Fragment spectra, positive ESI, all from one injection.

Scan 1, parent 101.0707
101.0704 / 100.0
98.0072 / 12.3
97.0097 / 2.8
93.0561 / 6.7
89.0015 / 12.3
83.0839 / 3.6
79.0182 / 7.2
Best ion formula, uncertain: C4H9N2O+. A better scan would help confirm this. tR 11.3 min.

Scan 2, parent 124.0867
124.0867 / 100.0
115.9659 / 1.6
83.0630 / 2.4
Ion formula C6H10N3+; adduct and structure open. A better scan would help confirm this. tR 11.3 min.

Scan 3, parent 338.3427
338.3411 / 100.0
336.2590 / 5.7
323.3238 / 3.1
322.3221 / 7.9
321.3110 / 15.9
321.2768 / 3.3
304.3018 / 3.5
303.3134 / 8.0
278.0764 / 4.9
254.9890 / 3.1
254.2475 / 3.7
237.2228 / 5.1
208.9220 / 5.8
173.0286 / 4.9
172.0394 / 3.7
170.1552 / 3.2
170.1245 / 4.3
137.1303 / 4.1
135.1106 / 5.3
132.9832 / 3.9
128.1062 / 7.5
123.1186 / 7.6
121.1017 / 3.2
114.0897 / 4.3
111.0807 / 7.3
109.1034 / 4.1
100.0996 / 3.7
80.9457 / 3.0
Best ion formula, uncertain: C22H44NO+. tR 11.5 min.

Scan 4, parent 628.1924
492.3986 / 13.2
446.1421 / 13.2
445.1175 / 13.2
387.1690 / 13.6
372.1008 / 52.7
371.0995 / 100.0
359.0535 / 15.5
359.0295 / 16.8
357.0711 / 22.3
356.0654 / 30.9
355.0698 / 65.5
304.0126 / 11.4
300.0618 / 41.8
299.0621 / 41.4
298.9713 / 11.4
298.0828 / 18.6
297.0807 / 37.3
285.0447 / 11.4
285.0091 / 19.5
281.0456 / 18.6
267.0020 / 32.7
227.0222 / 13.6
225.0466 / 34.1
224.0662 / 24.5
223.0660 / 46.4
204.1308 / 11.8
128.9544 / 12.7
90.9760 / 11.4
Likely siloxane background ion. tR 11.5 min.

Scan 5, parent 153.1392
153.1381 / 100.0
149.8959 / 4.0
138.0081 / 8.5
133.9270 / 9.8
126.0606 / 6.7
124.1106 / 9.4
Best ion formula, uncertain: C9H17N2+. A better scan would help confirm this. tR 11.6 min.

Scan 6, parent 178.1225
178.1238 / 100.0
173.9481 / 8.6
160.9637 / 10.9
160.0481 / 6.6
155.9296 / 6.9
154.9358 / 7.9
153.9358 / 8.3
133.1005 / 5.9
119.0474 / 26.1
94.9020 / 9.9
Best ion formula, uncertain: C11H16NO+. tR 11.6 min.

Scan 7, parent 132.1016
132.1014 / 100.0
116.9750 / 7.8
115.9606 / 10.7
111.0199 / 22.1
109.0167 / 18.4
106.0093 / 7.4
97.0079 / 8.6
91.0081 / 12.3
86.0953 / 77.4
Ion formula C6H14NO2+; adduct and structure open. A better scan would help confirm this. tR 11.6 min.

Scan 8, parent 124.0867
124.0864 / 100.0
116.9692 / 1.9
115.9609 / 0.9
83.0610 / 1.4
Ion formula C6H10N3+; adduct and structure open. A better scan would help confirm this. tR 11.8 min.

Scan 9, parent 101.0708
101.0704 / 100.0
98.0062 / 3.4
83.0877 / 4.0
Best ion formula, uncertain: C4H9N2O+. A better scan would help confirm this. tR 11.9 min.

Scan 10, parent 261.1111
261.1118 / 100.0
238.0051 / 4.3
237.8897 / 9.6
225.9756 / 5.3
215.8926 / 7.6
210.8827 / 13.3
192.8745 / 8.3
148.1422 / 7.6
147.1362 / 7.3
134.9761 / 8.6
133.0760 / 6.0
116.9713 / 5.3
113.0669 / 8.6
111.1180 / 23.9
Low-mass fragments fit 147.1362 C8H19O2+, 111.1180 C8H15+. tR 11.9 min.

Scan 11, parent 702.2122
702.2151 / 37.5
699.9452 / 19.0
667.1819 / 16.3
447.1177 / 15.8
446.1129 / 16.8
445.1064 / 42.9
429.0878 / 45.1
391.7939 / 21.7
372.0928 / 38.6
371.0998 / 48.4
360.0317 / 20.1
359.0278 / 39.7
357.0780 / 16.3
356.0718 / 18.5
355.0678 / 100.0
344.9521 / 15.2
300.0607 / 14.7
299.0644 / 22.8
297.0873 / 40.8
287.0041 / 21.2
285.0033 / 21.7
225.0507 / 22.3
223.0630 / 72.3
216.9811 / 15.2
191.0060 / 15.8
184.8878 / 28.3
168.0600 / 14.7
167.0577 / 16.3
Likely siloxane background ion. A better scan would help confirm this. tR 12.2 min.

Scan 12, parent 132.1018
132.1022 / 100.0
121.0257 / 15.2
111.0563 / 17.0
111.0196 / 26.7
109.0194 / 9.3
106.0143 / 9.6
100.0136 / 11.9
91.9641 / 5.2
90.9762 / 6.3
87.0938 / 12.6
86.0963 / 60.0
C6H14NO2+; most likely C6H13NO2 as [M+H]+. No structure assigned. tR 12.6 min.

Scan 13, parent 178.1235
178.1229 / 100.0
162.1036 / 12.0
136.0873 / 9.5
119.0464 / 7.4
Best ion formula, uncertain: C11H16NO+. A better scan would help confirm this. tR 12.7 min.

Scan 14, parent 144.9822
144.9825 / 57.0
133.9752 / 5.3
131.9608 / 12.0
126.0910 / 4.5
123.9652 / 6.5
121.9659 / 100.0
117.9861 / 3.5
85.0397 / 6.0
Likely inorganic or metal-containing ion. tR 12.9 min.

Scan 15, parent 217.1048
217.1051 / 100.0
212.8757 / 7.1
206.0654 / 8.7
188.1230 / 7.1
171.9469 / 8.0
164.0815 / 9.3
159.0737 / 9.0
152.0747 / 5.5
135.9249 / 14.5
Likely inorganic or metal-containing ion. A better scan would help confirm this. tR 13.0 min.

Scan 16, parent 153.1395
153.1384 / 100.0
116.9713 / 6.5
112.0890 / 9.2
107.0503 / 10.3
Best ion formula, uncertain: C9H17N2+. A better scan would help confirm this. tR 13.0 min.

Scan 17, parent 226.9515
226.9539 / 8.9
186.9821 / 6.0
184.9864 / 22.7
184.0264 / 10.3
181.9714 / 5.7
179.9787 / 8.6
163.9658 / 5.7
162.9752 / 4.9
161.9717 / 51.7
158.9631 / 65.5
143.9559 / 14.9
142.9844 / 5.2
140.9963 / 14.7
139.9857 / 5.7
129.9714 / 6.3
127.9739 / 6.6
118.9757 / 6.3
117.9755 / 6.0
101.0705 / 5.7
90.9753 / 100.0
Likely inorganic or metal-containing ion. tR 13.4 min.

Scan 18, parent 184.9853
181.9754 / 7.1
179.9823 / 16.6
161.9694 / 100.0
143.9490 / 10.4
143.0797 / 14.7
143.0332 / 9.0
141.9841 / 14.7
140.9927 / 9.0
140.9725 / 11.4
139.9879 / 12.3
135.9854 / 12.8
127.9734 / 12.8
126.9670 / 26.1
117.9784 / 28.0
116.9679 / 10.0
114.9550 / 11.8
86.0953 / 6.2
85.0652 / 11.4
Likely inorganic or metal-containing ion. A better scan would help confirm this. tR 13.4 min.

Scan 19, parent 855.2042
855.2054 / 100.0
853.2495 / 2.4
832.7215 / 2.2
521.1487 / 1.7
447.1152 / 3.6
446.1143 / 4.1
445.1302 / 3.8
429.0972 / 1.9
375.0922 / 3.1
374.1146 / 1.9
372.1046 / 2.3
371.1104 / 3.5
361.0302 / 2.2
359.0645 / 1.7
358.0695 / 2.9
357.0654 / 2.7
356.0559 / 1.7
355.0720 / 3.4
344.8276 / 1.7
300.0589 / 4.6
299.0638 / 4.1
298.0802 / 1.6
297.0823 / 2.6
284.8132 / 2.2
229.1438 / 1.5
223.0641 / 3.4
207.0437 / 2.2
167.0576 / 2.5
Best ion formula, uncertain: C42H40NaO18+. A better scan would help confirm this. tR 13.5 min.
Assigned peaks: 855.2054 C42H40NaO18+ precursor | 359.0645 C23H12NaO3+ | 299.0638 C9H15O11+ | 297.0823 C10H17O10+ | 229.1438 C12H21O4+

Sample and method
Instrument: maXis
Study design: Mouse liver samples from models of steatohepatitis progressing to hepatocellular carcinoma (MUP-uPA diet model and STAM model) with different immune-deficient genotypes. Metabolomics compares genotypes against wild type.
Run type: blank
Project: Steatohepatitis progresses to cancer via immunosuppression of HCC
Keywords: HCC, NAFLD, NASH
